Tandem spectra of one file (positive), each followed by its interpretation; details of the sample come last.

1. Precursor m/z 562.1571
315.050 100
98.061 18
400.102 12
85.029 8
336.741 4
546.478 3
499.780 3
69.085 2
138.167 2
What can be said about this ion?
Ranked ion formulas (unconfirmed): C26H28NO13+ (score 0.32, explains 71%). By mass alone: 98.061 C5H8NO+, 85.029 C4H5O2+. Observed at 295 s.

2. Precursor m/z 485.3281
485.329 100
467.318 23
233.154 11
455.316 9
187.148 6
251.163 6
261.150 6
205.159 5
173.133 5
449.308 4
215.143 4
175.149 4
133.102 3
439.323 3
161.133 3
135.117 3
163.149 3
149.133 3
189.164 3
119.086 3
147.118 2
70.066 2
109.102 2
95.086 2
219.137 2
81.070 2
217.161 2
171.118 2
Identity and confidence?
Tentative composition C30H45O5+. Estimated probability 0.83. Observed at 297 s.
Assigned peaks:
- 81.070: C6H9+
- 95.086: C7H11+
- 109.102: C8H13+
- 119.086: C9H11+
- 133.102: C10H13+
- 135.117: C10H15+
- 147.118: C11H15+
- 149.133: C11H17+
- 161.133: C12H17+
- 163.149: C12H19+
- 171.118: C13H15+
- 173.133: C13H17+
- 175.149: C13H19+
- 187.148: C14H19+
- 189.164: C14H21+
- 205.159: C14H21O+
- 215.143: C15H19O+
- 233.154: C15H21O2+
- 261.150: C16H21O3+
- 439.323: C29H43O3+ (loss of CH2O2)
- 449.308: C30H41O3+ (loss of 2 H2O)
- 455.316: C29H43O4+ (loss of CH2O)
- 467.318: C30H43O4+ (loss of H2O)
- 485.329: C30H45O5+ (precursor)

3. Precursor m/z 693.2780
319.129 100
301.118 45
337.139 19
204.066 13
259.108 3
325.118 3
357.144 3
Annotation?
Tentative composition C35H41N4O11+. Likely class: Tetrapyrroles and derivatives. Estimated probability 0.74. Observed at 290 s.
Assigned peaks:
- 204.066: C11H10NO3+
- 301.118: C16H17N2O4+
- 319.129: C16H19N2O5+
- 337.139: C16H21N2O6+

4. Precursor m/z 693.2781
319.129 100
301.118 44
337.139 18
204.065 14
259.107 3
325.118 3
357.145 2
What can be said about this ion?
Tentative composition C35H41N4O11+. Likely class: Tetrapyrroles and derivatives. Estimated probability 0.74. Observed at 289 s.
Assigned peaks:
- 204.065: C11H10NO3+
- 301.118: C16H17N2O4+
- 319.129: C16H19N2O5+
- 337.139: C16H21N2O6+

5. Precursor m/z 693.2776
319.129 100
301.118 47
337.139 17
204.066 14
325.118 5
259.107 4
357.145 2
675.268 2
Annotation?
Tentative composition C35H41N4O11+. Likely class: Tetrapyrroles and derivatives. Estimated probability 0.74. Observed at 288 s.
Assigned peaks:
- 204.066: C11H10NO3+
- 301.118: C16H17N2O4+
- 319.129: C16H19N2O5+
- 325.118: C18H17N2O4+
- 337.139: C16H21N2O6+

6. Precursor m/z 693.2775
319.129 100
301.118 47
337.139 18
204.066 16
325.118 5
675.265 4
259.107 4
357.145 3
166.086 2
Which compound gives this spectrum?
Likely formula C35H40N4O11 ([M+H]+, ion C35H41N4O11+). Likely class: Tetrapyrroles and derivatives. Estimated probability 0.74. Observed at 287 s.
Assigned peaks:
- 204.066: C11H10NO3+
- 301.118: C16H17N2O4+
- 319.129: C16H19N2O5+
- 325.118: C18H17N2O4+
- 337.139: C16H21N2O6+
Candidates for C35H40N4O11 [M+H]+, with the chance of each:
- COC(=O)C1C(=O)c2c([nH]c(Cc3[nH]c(C=O)c(C)c3CCO)c2C)C1c1[nH]c(C=C2NC(=O)C(C(O)CO)=C2CO)c(C)c1CCC(=O)O (in silico): 11%
- other: 89%

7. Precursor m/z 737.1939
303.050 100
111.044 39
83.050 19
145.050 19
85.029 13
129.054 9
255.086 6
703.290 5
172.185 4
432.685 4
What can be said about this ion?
Tentatively CC(=O)OC1C(C)OC(OCC2OC(Oc3c(-c4ccc(O)c(O)c4)oc4cc(O)cc(O)c4c3=O)C(O)C(O)C2O)C(OC(C)=O)C1OC(C)=O or a related isomer (C33H36O19, [M+H]+). Estimated probability 0.51. Observed at 288 s.
Assigned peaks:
- 83.050: C5H7O+
- 85.029: C4H5O2+
- 111.044: C6H7O2+
- 129.054: C6H9O3+
- 145.050: C6H9O4+
- 255.086: C12H15O6+
- 303.050: C15H11O7+

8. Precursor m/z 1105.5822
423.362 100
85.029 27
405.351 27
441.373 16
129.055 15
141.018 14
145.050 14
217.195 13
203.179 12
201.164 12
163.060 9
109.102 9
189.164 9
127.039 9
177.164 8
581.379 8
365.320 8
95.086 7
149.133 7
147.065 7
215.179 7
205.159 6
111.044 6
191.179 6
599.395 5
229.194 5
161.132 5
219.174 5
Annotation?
Likely formula C54H88O23 ([M+H]+, ion C54H89O23+). Likely class: Prenol lipids. Estimated probability 0.98. Observed at 320 s.
Assigned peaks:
- 85.029: C4H5O2+
- 95.086: C7H11+
- 109.102: C8H13+
- 111.044: C6H7O2+
- 127.039: C6H7O3+
- 129.055: C6H9O3+
- 141.018: C6H5O4+
- 145.050: C6H9O4+
- 147.065: C6H11O4+
- 149.133: C11H17+
- 161.132: C12H17+
- 163.060: C6H11O5+
- 177.164: C13H21+
- 189.164: C14H21+
- 191.179: C14H23+
- 201.164: C15H21+
- 203.179: C15H23+
- 205.159: C14H21O+
- 215.179: C16H23+
- 217.195: C16H25+
- 219.174: C15H23O+
- 229.194: C17H25+
- 365.320: C27H41+
- 405.351: C30H45+
- 423.362: C30H47O+
- 441.373: C30H49O2+
Candidates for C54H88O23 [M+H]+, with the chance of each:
- Primulic acid, CC1OC(OC2C(OC3CCC4(C)C(CCC5(C)C4CC=C4C6CC(C)(C)CCC6(CO)C(O)CC45C)C3(C)C)OC(C(=O)O)C(OC3OC(COC4OC(CO)C(O)C(O)C4O)C(O)C(O)C3O)C2O)C(O)C(O)C1O: 26%
- CC1OC(OC2C(OC3OC(CO)C(O)C(O)C3OC3OC(CO)C(O)C(O)C3O)OC(C(=O)OC3CCC4(C)C(CCC5(C)C4CC=C4C6CC(C)(C)CCC6(CO)C(O)CC45C)C3(C)C)C(O)C2O)C(O)C(O)C1O: 6%
- other: 68%

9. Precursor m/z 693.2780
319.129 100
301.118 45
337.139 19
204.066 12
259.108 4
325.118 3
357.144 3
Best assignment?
Tentative composition C35H41N4O11+. Likely class: Tetrapyrroles and derivatives. Estimated probability 0.74. Observed at 291 s.
Assigned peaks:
- 204.066: C11H10NO3+
- 301.118: C16H17N2O4+
- 319.129: C16H19N2O5+
- 337.139: C16H21N2O6+

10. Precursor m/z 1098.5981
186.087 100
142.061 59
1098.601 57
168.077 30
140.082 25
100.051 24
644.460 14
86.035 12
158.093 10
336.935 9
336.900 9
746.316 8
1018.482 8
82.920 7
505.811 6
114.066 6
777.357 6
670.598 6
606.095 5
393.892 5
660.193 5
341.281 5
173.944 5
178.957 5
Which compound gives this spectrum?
Tentative composition C52H92NO23+. A better scan would help confirm this. Observed at 326 s.

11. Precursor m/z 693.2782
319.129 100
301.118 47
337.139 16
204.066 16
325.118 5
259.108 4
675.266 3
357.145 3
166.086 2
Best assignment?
Tentative composition C35H41N4O11+. Likely class: Tetrapyrroles and derivatives. Estimated probability 0.74. Observed at 286 s.
Assigned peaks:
- 204.066: C11H10NO3+
- 301.118: C16H17N2O4+
- 319.129: C16H19N2O5+
- 325.118: C18H17N2O4+
- 337.139: C16H21N2O6+

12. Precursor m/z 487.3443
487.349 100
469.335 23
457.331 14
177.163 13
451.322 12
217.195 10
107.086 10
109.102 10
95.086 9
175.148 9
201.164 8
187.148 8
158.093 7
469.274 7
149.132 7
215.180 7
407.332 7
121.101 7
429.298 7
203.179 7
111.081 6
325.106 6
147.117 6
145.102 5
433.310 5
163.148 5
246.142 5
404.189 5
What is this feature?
Neutral losses: H2O to 469.335. By mass alone: 163.148 C12H19+, 147.117 C11H15+, 145.102 C11H13+, 121.101 C9H13+, 109.102 C8H13+, 107.086 C8H11+, 95.086 C7H11+. Observed at 316 s.

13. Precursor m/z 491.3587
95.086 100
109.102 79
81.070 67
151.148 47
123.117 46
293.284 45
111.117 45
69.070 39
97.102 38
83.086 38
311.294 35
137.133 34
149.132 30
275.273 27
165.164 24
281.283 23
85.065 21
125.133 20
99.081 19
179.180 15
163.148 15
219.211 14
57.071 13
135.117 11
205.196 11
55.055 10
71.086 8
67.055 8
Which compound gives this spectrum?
Ranked ion formulas (unconfirmed): C26H51O8+ (score 0.63, explains 96%); C27H47N4O4+ (score 0.08, explains 100%). Top candidate: [M+H]+ of C26H50O8. Assuming C26H51O8+: assigned ions: 311.294 C20H39O2+, 293.284 C20H37O+, 281.283 C19H37O+, 219.211 C16H27+, 205.196 C15H25+, 179.180 C13H23+, 165.164 C12H21+, 163.148 C12H19+, 151.148 C11H19+, 149.132 C11H17+, 137.133 C10H17+, 135.117 C10H15+, 125.133 C9H17+, 123.117 C9H15+, 111.117 C8H15+, 109.102 C8H13+, 99.081 C6H11O+, 97.102 C7H13+, 95.086 C7H11+, 85.065 C5H9O+, 83.086 C6H11+, 81.070 C6H9+, 71.086 C5H11+, 69.070 C5H9+, 67.055 C5H7+, 57.071 C4H9+, 55.055 C4H7+. Observed at 313 s.

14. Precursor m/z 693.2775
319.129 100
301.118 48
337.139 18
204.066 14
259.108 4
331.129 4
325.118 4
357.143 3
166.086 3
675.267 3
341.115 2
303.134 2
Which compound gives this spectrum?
Likely formula C35H40N4O11 ([M+H]+, ion C35H41N4O11+). Likely class: Tetrapyrroles and derivatives. Estimated probability 0.74. Observed at 285 s.
Assigned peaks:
- 204.066: C11H10NO3+
- 259.108: C14H15N2O3+
- 301.118: C16H17N2O4+
- 319.129: C16H19N2O5+
- 331.129: C17H19N2O5+
- 337.139: C16H21N2O6+
Candidates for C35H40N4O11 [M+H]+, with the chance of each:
- COC(=O)C1C(=O)c2c([nH]c(Cc3[nH]c(C=O)c(C)c3CCO)c2C)C1c1[nH]c(C=C2NC(=O)C(C(O)CO)=C2CO)c(C)c1CCC(=O)O (in silico): 11%
- other: 89%

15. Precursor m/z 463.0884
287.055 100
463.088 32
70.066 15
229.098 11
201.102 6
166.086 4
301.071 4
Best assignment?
Ranked ion formulas (unconfirmed): C22H15N4O8+ (score 0.11, explains 85%). By mass alone: 70.066 C4H8N+. Observed at 304 s.

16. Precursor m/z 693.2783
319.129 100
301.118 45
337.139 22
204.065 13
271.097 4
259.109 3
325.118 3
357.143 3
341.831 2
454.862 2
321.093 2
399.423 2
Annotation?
Tentative composition C35H41N4O11+. Likely class: Tetrapyrroles and derivatives. Estimated probability 0.74. Observed at 291 s.
Assigned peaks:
- 301.118: C16H17N2O4+
- 319.129: C16H19N2O5+
- 337.139: C16H21N2O6+

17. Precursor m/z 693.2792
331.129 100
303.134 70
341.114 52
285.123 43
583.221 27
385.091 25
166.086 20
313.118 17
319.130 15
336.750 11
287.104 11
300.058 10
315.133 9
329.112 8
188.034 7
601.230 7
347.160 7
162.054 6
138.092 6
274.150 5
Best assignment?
Tentative composition C35H41N4O11+. A better scan would help confirm this. Estimated probability 0.71. Observed at 295 s.
Assigned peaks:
- 138.092: C8H12NO+
- 166.086: C9H12NO2+
- 188.034: C10H6NO3+
- 285.123: C16H17N2O3+
- 287.104: C15H15N2O4+
- 303.134: C16H19N2O4+
- 313.118: C17H17N2O4+
- 315.133: C17H19N2O4+
- 319.130: C16H19N2O5+
- 331.129: C17H19N2O5+
- 341.114: C18H17N2O5+
- 347.160: C18H23N2O5+
- 601.230: C32H33N4O8+ (loss of C3H8O3)

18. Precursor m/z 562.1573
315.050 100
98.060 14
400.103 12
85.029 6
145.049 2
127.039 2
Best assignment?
Ranked ion formulas (unconfirmed): C26H28NO13+ (score 0.37, explains 100%). By mass alone: 85.029 C4H5O2+. Observed at 293 s.

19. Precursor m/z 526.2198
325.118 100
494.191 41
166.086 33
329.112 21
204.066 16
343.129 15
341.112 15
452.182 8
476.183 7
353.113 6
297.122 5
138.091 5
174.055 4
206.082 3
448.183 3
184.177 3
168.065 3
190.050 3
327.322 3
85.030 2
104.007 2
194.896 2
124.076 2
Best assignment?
Likely formula C27H31N3O8 ([M+H]+, ion C27H32N3O8+). Likely class: Tetrapyrroles and derivatives. Estimated probability 0.86. Observed at 294 s.
Assigned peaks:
- 138.091: C8H12NO+
- 166.086: C9H12NO2+
- 204.066: C11H10NO3+
- 325.118: C18H17N2O4+
- 329.112: C14H19NO8+•
- 341.112: C15H19NO8+•
- 343.129: C18H19N2O5+
- 353.113: C19H17N2O5+
- 452.182: C24H26N3O6+ (loss of C3H6O2)
- 476.183: C26H26N3O6+ (loss of CH6O2)
- 494.191: C26H28N3O7+ (loss of CH4O)

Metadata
Source: Lathyrus sativus
Acquired on: Orbitrap Fusion
Study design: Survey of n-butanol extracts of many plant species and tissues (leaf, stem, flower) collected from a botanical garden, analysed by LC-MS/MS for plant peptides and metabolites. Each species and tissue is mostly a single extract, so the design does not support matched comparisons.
Setting: botanical garden, adult live plants
Study: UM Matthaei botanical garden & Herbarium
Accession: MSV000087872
